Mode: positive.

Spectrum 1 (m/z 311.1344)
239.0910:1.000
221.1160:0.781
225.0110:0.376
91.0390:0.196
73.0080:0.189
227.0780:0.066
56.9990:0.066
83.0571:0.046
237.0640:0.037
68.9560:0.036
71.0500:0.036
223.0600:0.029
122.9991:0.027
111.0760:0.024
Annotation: Reads as siloxane background ion. A better scan would help confirm this. tR 3310 s.

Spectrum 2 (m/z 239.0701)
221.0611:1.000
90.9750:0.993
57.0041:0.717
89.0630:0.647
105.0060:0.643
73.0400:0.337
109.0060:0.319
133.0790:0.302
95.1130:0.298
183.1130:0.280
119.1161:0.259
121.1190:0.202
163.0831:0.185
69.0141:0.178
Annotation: No confident formula. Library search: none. tR 3310 s.

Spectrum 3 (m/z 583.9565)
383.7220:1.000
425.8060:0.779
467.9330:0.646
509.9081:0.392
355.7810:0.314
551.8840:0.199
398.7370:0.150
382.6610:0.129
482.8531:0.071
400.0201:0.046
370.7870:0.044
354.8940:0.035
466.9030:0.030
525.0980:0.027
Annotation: Reads as inorganic or metal-containing ion. tR 3309 s.

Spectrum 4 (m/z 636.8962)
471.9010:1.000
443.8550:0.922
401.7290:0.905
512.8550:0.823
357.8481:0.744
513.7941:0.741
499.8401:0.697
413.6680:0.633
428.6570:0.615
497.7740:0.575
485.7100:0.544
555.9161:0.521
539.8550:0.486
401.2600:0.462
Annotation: Reads as inorganic or metal-containing ion. tR 3310 s.

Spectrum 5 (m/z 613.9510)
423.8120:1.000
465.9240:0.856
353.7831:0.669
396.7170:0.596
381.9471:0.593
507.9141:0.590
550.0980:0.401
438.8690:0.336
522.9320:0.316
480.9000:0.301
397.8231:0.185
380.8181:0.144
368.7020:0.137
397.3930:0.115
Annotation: Reads as inorganic or metal-containing ion. tR 3310 s.

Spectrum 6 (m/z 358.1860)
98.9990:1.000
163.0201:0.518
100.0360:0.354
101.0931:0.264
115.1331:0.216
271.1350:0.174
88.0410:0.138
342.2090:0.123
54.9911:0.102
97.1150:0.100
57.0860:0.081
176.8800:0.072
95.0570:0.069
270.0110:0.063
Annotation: Ion formula probably C17H28NO7+. A better scan would help confirm this. Much of the strong signal is not assigned to this ion. tR 3311 s.

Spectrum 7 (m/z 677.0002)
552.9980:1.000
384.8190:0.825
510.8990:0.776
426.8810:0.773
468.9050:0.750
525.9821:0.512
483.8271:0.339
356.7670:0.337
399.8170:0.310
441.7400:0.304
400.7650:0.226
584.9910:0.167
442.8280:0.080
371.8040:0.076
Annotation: Reads as inorganic or metal-containing ion. tR 3310 s.

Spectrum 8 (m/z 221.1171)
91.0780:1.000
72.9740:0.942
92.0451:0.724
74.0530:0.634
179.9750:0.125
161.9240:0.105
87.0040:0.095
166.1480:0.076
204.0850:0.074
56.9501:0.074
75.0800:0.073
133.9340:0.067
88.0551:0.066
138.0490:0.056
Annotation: Ion formula probably C13H17O3+. A better scan would help confirm this. Much of the strong signal is not assigned to this ion. tR 3311 s.

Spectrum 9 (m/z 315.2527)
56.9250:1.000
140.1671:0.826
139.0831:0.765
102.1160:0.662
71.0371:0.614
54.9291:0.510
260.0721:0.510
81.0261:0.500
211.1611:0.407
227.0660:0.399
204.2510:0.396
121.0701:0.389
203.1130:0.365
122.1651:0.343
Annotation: Ion formula probably C18H35O4+. Much of the strong signal is not assigned to this ion. tR 3310 s.

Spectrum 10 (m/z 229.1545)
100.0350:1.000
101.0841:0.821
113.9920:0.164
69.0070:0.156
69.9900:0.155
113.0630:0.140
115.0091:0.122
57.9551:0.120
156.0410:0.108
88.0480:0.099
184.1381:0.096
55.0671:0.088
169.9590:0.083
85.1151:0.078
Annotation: Ion formula probably C11H21N2O3+. A better scan would help confirm this. Much of the strong signal is not assigned to this ion. tR 3310 s.

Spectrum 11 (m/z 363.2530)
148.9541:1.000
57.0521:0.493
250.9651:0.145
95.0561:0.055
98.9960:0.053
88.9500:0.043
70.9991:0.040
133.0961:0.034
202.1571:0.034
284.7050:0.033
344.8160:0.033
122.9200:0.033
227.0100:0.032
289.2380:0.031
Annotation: Ion formula probably C22H35O4+. Much of the strong signal is not assigned to this ion. tR 3309 s.

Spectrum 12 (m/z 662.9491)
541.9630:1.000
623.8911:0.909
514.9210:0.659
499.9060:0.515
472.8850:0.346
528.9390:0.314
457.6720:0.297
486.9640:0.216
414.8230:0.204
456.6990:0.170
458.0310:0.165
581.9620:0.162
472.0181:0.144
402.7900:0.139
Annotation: Reads as inorganic or metal-containing ion. tR 3310 s.

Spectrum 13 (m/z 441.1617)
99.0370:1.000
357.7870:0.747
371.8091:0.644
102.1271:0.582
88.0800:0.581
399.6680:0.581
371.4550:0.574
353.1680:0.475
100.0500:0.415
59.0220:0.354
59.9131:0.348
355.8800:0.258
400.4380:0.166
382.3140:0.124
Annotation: No confident formula. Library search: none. tR 3310 s.

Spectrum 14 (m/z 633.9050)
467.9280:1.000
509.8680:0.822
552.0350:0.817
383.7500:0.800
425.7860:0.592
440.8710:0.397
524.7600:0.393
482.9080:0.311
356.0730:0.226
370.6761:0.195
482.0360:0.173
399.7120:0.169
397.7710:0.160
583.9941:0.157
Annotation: Reads as inorganic or metal-containing ion. tR 3311 s.

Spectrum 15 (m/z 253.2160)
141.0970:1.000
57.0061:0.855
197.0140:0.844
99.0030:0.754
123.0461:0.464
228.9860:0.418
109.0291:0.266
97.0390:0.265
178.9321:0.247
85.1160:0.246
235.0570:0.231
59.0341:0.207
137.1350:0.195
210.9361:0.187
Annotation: No confident formula. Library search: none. tR 3311 s.

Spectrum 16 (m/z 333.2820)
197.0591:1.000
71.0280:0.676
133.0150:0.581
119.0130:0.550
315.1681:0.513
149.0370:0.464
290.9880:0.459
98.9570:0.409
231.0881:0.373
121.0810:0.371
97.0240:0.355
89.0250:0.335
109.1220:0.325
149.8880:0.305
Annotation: No confident formula. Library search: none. tR 3310 s.

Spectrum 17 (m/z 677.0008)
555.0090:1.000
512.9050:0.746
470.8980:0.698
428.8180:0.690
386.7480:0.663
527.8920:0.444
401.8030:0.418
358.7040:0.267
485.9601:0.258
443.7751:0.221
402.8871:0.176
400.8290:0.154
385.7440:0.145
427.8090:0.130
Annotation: Reads as inorganic or metal-containing ion. tR 3311 s.

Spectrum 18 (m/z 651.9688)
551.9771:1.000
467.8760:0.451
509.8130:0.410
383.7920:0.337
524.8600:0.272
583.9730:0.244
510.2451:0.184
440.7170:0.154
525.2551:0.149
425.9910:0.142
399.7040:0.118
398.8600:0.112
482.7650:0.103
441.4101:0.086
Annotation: Reads as inorganic or metal-containing ion. tR 3311 s.

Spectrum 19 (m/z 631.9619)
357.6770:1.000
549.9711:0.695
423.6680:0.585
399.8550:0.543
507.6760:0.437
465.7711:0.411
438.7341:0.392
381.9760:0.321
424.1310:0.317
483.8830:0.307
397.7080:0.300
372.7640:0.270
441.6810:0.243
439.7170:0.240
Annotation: Reads as inorganic or metal-containing ion. tR 3309 s.

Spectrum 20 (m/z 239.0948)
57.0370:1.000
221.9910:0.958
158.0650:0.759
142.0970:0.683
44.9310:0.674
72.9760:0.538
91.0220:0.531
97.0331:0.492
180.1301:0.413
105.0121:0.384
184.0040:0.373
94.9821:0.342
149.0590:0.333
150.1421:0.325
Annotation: No confident formula. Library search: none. tR 3310 s.

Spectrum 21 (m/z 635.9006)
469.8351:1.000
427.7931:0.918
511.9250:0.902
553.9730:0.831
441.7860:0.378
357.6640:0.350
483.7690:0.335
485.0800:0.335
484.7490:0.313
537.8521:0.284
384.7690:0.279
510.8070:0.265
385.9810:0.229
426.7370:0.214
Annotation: Reads as inorganic or metal-containing ion. tR 3311 s.

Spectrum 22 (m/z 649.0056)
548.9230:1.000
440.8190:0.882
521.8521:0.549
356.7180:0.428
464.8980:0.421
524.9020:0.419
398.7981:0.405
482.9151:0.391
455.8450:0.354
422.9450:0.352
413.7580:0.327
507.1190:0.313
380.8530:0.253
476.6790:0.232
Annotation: Reads as inorganic or metal-containing ion. tR 3310 s.

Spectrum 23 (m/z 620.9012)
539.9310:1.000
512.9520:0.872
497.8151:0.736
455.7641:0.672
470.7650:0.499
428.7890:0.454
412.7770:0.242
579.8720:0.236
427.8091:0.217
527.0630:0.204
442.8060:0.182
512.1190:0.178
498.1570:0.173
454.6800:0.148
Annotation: Reads as inorganic or metal-containing ion. tR 3310 s.

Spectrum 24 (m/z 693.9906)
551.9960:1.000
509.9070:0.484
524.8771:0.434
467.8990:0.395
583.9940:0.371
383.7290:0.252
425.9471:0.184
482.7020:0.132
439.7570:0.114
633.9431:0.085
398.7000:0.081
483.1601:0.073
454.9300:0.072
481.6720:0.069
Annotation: Reads as inorganic or metal-containing ion. tR 3310 s.

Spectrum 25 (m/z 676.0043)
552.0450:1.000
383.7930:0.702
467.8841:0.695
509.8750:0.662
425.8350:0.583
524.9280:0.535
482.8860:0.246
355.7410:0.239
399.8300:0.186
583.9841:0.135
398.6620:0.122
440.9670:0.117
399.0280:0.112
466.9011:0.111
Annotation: Reads as inorganic or metal-containing ion. tR 3310 s.

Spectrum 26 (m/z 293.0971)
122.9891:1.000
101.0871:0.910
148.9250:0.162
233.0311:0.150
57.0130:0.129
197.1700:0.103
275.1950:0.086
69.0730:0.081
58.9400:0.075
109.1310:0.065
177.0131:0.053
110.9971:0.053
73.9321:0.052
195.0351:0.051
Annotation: Ion formula probably C19H14FO2+. The call may need more than this one scan. tR 3310 s.

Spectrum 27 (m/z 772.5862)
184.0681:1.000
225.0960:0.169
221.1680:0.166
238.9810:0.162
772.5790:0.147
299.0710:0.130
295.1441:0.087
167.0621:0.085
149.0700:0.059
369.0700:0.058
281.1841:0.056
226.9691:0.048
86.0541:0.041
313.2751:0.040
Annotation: Ion formula probably C43H83NO8P+. Much of the strong signal is not assigned to this ion. tR 3310 s.

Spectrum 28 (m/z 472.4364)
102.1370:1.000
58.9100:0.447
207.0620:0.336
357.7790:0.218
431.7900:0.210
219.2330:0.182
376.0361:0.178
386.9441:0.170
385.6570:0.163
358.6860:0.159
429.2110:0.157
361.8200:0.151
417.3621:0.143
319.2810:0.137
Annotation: Ion formula probably C28H58NO4+. A better scan would help confirm this. Much of the strong signal is not assigned to this ion. tR 3311 s.

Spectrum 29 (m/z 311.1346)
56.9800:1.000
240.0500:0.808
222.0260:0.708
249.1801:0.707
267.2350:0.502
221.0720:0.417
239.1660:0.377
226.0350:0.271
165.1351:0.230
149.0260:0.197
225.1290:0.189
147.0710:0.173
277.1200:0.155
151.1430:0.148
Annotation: Reads as siloxane background ion. A better scan would help confirm this. tR 3312 s.

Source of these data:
Species: Homo sapiens
Acquired on: Orbitrap Eclipse
Sample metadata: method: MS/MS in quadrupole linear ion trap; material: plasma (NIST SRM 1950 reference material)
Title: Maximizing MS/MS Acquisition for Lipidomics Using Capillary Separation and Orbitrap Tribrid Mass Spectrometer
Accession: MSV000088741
